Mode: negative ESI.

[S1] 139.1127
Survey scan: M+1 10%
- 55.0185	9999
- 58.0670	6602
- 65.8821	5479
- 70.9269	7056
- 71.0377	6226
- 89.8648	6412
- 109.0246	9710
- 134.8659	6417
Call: Best ion formula, uncertain: C9H15O-. Some main peaks are unassigned, so the spectrum may be mixed. tR 1.2 min. Energy setting: 35.

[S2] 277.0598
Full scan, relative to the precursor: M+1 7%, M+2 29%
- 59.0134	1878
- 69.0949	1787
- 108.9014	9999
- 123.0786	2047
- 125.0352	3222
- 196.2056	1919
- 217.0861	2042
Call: Best ion formula, uncertain: C10H14ClN2O5-. Some main peaks are unassigned, so the spectrum may be mixed. tR 1.5 min. Energy setting: 35.

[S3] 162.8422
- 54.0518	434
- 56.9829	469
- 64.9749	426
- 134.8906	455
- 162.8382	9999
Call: Reads as inorganic or metal-containing ion. Estimated probability 0.65. The spectrum may be mixed. tR 1.6 min. Energy setting: 35.

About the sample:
Source: Vibrio cholerae
Mass spectrometer: Thermo Fusion Orbitrap
Study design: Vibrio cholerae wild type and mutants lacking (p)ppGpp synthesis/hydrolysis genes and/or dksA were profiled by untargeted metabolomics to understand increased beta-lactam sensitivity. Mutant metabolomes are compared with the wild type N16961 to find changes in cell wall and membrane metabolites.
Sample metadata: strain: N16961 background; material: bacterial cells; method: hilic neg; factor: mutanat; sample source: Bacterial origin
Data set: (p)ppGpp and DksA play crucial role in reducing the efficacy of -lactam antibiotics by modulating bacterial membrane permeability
